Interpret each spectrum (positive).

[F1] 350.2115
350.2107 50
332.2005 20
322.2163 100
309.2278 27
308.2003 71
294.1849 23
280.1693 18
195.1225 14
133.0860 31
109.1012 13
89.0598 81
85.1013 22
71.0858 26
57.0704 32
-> Losses from the precursor: H2O to 332.2005, CO to 322.2163, C2H2O to 308.2003. Best ion formula, uncertain: C23H28NO2+. This scan alone may not settle the call. Observed at 274 s.

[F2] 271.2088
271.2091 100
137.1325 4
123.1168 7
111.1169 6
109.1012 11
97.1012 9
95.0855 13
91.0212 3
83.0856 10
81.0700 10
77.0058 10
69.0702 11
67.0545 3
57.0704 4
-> Composition C16H31OS+; not identified further. This scan alone may not settle the call. Observed at 271 s.

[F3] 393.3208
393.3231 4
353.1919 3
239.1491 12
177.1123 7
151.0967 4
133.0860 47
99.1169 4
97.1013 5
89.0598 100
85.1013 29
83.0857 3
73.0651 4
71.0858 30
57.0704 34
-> Likely 2-[2-[2-[2-(2-undecoxyethoxy)ethoxy]ethoxy]ethoxy]ethanol, CCCCCCCCCCCOCCOCCOCCOCCOCCO or a close isomer (C21H44O6, [M+H]+). Class: Organooxygen compounds. Observed at 276 s.
Possible structures for C21H44O6 [M+H]+ (probability): 2-[2-[2-[2-(2-undecoxyethoxy)ethoxy]ethoxy]ethoxy]ethanol, CCCCCCCCCCCOCCOCCOCCOCCOCCO, p=70%; something else, p=30%

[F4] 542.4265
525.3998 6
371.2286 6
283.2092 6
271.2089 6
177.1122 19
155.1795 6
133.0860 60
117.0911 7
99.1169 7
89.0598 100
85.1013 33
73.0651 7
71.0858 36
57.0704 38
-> Tentatively CCCCCCCCCCCOCCOCCOCCOCCOCCOCCOCCOCCO or a related isomer (C27H56O9, [M+NH4]+). Class: Organooxygen compounds. Observed at 271 s.
Possible structures for C27H56O9 [M+NH4]+ (probability): CCCCCCCCCCCOCCOCCOCCOCCOCCOCCOCCOCCO, p=60%; something else, p=40%

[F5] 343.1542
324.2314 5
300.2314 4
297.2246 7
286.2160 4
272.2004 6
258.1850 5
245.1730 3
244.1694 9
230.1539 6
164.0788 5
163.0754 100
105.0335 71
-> Tentatively Di(propylene glycol) dibenzoate, CC(COCC(C)OC(=O)c1ccccc1)OC(=O)c1ccccc1 (C20H22O5, [M+H]+). Class: Benzene and substituted derivatives. This scan alone may not settle the call. Observed at 273 s.
Possible structures for C20H22O5 [M+H]+ (probability): Di(propylene glycol) dibenzoate, CC(COCC(C)OC(=O)c1ccccc1)OC(=O)c1ccccc1, p=57%; 2-(2-benzoyloxypropoxy)propyl benzoate, CC(COC(=O)c1ccccc1)OCC(C)OC(=O)c1ccccc1, p=10%; 3-(3-benzoyloxypropoxy)propyl benzoate, O=C(OCCCOCCCOC(=O)c1ccccc1)c1ccccc1, p=9%; 2-(1-benzoyloxypropan-2-yloxy)propyl benzoate, CC(COC(=O)c1ccccc1)OC(C)COC(=O)c1ccccc1, p=8%; something else, p=16%

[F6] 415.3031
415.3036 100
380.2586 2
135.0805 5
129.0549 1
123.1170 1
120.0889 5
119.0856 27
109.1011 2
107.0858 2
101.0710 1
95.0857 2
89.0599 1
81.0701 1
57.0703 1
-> Small ions: 119.0856 C9H11+, 109.1011 C8H13+, 107.0858 C8H11+, 95.0857 C7H11+. Formula: undetermined. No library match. Observed at 272 s.

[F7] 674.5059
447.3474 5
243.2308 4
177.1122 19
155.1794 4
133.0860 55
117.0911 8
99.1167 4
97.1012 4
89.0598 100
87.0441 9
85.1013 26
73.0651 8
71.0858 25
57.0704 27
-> Tentatively CCCCCCCCCCCOCCOCCOCCOCCOCCOCCOCCOCCOCCOCCOCCO or a related isomer (C33H68O12, [M+NH4]+). Class: Organooxygen compounds. Observed at 273 s.
Possible structures for C33H68O12 [M+NH4]+ (probability): CCCCCCCCCCCOCCOCCOCCOCCOCCOCCOCCOCCOCCOCCOCCO, p=60%; something else, p=40%

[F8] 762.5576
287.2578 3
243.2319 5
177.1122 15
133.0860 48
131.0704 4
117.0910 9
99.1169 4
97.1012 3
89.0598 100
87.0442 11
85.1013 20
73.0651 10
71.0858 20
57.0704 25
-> Likely formula C37H76O14 ([M+NH4]+, ion C37H80NO14+). Class: Organooxygen compounds. Observed at 275 s.
Possible structures for C37H76O14 [M+NH4]+ (probability): CCCCCCCCCCCOCCOCCOCCOCCOCCOCCOCCOCCOCCOCCOCCOCCOCCO, p=46%; something else, p=54%

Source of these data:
Source given for the study: environmental samples
Acquired on: Q Exactive
Preparation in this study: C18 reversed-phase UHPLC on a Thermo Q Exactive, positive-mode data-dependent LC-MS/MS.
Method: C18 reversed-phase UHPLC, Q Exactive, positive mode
Dataset: EMP 500 Metabolomics
